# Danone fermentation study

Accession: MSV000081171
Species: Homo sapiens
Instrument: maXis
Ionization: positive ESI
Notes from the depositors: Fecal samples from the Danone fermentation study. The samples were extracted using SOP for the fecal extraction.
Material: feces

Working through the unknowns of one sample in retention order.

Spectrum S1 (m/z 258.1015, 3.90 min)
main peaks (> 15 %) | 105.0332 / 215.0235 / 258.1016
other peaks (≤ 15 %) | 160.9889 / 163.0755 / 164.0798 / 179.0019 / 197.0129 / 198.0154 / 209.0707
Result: Reads as calcium adduct ion (CaC10H20NO4+). Estimated probability 0.52.

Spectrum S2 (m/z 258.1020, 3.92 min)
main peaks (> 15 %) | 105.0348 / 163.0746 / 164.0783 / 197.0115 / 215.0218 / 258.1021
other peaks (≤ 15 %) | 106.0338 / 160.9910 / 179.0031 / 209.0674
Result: Reads as calcium adduct ion (CaC10H20NO4+). Estimated probability 0.52.

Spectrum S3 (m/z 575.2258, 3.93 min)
main peaks (> 15 %) | 261.1099 [C13H18NaO4+] / 337.1049 / 338.1086
other peaks (≤ 15 %) | 262.1111 / 339.1104
Result: Tentative composition C31H36NaO9+. Estimated probability 0.60.

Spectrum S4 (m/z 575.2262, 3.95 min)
main peaks (> 15 %) | 261.1083 [C13H18NaO4+] / 337.1040 [C18H18NaO5+] / 338.1073
other peaks (≤ 15 %) | 253.0184 / 262.1117 / 358.0891
Result: Tentative composition C31H36NaO9+. Estimated probability 0.60.

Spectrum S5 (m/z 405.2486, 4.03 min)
main peaks (> 15 %) | 125.0969 [C8H13O+] / 189.1144 / 217.1453 / 227.1286 [C12H19O4+] / 245.1374 [C12H21O5+] / 369.2256 [C20H33O6+ (2 H2O lost)] / 387.2360 [C20H35O7+ (H2O lost)] / 388.2409
other peaks (≤ 15 %) | 83.0854 [C6H11+] / 171.1019 [C9H15O3+]
Result: Tentative composition C20H37O8+.

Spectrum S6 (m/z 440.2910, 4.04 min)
main peaks (> 15 %) | 315.2071 [C19H27N2O2+] / 316.2082 / 440.2903 [precursor]
other peaks (≤ 15 %) | 83.0857 [C6H11+] / 185.1075 [C12H13N2+] / 257.1295 [C15H17N2O2+] / 314.1978 [C19H26N2O2+•] / 377.1674 / 438.1780 / 438.2743
Result: Ion C26H38N3O3+, likely [M+H]+ of C26H37N3O3; structure open. This scan alone may not settle the call. Estimated probability 0.74.

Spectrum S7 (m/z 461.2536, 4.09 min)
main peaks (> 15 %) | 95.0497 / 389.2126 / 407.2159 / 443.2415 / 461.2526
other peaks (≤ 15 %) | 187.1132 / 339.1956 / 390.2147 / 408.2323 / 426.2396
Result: Tentative composition C26H37O7+.

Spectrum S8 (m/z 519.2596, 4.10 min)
main peaks (> 15 %) | 363.1953 / 377.2113 [C25H29O3+] / 381.2067 [C24H29O4+] / 399.2164 [C24H31O5+] / 400.2198 / 405.2062 [C26H29O4+] / 423.2160 [C26H31O5+ (C2H8O4 lost)] / 441.2275 [C26H33O6+ (C2H6O3 lost)] / 459.2381 [C26H35O7+ (C2H4O2 lost)] / 519.2587 [precursor]
Result: Ion C28H39O9+, likely [M+H]+ of C28H38O9; structure open. Estimated probability 0.80.

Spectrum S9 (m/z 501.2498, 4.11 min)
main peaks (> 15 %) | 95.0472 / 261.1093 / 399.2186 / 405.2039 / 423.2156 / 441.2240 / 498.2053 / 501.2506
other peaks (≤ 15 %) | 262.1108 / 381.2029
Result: Tentative composition C28H37O8+. This scan alone may not settle the call.

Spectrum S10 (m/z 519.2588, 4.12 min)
main peaks (> 15 %) | 363.1954 / 381.2057 [C24H29O4+] / 399.2156 [C24H31O5+] / 400.2204 / 405.2056 [C26H29O4+] / 423.2164 [C26H31O5+ (C2H8O4 lost)] / 441.2280 [C26H33O6+ (C2H6O3 lost)] / 459.2377 [C26H35O7+ (C2H4O2 lost)] / 519.2595 [precursor]
other peaks (≤ 15 %) | 442.2297
Result: Ion C28H39O9+, likely [M+H]+ of C28H38O9; structure open. Estimated probability 0.80.

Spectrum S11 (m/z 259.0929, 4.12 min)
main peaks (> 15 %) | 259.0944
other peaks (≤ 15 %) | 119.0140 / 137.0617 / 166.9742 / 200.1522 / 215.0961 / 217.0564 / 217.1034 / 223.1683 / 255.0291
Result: Tentative composition C13H16NaO4+. This scan alone may not settle the call.

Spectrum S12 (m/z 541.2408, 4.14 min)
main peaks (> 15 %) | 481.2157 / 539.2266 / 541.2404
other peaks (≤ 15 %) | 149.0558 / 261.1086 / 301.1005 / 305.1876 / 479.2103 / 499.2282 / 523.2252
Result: Composition C28H38NaO9+; not identified further.

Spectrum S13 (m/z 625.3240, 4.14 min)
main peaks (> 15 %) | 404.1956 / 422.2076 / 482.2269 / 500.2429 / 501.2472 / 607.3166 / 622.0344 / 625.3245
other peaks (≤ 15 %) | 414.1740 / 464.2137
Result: Candidate ion formulas, none certain: C36H46N2NaO6+ 0.16.

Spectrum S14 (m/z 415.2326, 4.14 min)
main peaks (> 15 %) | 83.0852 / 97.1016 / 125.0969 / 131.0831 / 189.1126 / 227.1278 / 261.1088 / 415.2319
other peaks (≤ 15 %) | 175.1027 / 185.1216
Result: Composition C21H35O8+; not identified further. This scan alone may not settle the call.

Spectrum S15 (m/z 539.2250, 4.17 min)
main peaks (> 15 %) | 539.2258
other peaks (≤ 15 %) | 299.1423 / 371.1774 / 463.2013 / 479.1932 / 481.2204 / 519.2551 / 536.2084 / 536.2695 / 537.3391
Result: Tentative composition C28H36NaO9+. This scan alone may not settle the call.

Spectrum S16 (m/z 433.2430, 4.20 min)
main peaks (> 15 %) | 125.0954 [C8H13O+] / 189.1133 / 227.1271 [C12H19O4+] / 245.1397 / 397.2222 [C21H33O7+ (2 H2O lost)] / 415.2324 [C21H35O8+ (H2O lost)] / 416.2346
other peaks (≤ 15 %) | 97.1006 [C7H13+] / 171.1025 / 228.1304
Result: Tentative composition C21H37O9+.

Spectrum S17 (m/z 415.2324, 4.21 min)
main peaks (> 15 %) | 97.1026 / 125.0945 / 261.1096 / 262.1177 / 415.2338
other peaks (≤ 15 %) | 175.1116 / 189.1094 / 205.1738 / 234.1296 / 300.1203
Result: Composition C21H35O8+; not identified further. This scan alone may not settle the call.

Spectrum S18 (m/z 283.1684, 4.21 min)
main peaks (> 15 %) | 107.0490 [C7H7O+] / 108.0510 / 133.0605 / 189.1270 [C13H17O+ (C6H6O lost)] / 190.1309 / 283.1651
other peaks (≤ 15 %) | 153.0243 / 155.0997 / 181.1351 / 243.0732
Result: Tentative composition C19H23O2+. Estimated probability 0.82.

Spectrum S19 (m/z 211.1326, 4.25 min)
main peaks (> 15 %) | 105.0327 [C7H5O+] / 149.0586 [C9H9O2+ (C3H10O lost)] / 211.1348 [precursor]
other peaks (≤ 15 %) | 81.0355 / 91.0528 / 120.0874 / 144.9963 / 173.0996 / 179.0829 / 193.1258
Result: Ion C12H19O3+, likely [M+H]+ of C12H18O3; structure open. This scan alone may not settle the call. Estimated probability 0.79.

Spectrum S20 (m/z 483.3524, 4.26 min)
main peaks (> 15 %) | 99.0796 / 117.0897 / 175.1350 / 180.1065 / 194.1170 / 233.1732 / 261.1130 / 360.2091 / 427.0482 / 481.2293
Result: Tentative composition C24H51O9+. Much of the strong signal is not assigned to this ion.

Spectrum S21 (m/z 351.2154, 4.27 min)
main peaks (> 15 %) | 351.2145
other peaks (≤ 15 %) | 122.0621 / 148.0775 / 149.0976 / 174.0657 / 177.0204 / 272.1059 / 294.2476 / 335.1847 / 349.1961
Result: Tentative composition C20H31O5+. This scan alone may not settle the call.

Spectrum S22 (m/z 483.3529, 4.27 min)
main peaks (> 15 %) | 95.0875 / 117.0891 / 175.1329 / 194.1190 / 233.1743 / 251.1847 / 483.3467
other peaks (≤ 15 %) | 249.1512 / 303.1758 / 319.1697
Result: Likely PPG (8), CC(O)COC(C)COC(C)COC(C)COC(C)COC(C)COC(C)COC(C)CO (C24H50O9, [M+H]+). Much of the strong signal is not assigned to this ion.

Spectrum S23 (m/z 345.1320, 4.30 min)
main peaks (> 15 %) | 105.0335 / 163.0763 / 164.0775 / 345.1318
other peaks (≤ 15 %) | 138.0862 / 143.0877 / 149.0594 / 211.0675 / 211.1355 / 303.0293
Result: Tentative composition C19H21O6+.

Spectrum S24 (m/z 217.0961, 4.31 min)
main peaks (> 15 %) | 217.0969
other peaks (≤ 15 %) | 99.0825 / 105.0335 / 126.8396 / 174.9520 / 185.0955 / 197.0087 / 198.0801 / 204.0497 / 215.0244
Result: Tentative composition C12H13N2O2+. This scan alone may not settle the call.

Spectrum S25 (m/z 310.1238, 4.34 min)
main peaks (> 15 %) | 100.0213 [C4H6NS+] / 116.0160 [C4H6NOS+] / 118.0322 [C4H8NOS+] / 166.9556 [C3H4O4PS+] / 223.0206 / 254.0592 [C8H17NO4PS+ (C4H8 lost)] / 310.1221 [precursor]
other peaks (≤ 15 %) | 184.9662 / 197.9973 [C4H9NO4PS+] / 279.0810 [C11H20O4PS+ (CH5N lost)]
Result: Ion C12H25NO4PS+, likely [M+H]+ of C12H24NO4PS; structure open. Estimated probability 0.83.

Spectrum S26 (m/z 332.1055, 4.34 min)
main peaks (> 15 %) | 140.0143 / 149.0597 [C9H9O2+] / 177.0269 / 332.1060 [precursor]
other peaks (≤ 15 %) | 105.0346 / 150.0567 / 178.0231 / 195.0430 [C13H7O2+] / 276.0442 / 330.1642
Result: Tentative composition C18H19ClNO3+. This scan alone may not settle the call. Estimated probability 0.77.

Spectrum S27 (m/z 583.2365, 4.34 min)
main peaks (> 15 %) | 463.1933 / 523.2163 / 583.2385 [precursor]
other peaks (≤ 15 %) | 143.0857 [C11H11+] / 201.1272 [C14H17O+] / 332.1005 / 343.1521 [C18H24NaO5+] / 403.1723 [C20H28NaO7+] / 524.2179 / 581.2999
Result: Tentative composition C26H40NaO13+. Estimated probability 0.83.

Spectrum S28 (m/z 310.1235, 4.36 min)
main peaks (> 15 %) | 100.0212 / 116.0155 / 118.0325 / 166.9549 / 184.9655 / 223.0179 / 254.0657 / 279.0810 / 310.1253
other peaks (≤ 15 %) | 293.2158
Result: Losses from the precursor: CH5N to 279.0810.

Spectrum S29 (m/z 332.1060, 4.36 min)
main peaks (> 15 %) | 149.0590 [C9H9O2+] / 332.1066 [precursor]
other peaks (≤ 15 %) | 105.0345 / 140.0134 / 147.1155 / 150.0606 / 177.0261 / 276.0486 / 294.2139 / 295.1955
Result: Ion C18H19ClNO3+, likely [M+H]+ of C18H18ClNO3; structure open. This scan alone may not settle the call. Estimated probability 0.73.

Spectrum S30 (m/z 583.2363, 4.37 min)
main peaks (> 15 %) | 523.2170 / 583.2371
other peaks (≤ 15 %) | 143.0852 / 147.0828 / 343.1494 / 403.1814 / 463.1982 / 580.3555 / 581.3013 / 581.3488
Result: Composition C26H40NaO13+; not identified further. This scan alone may not settle the call.
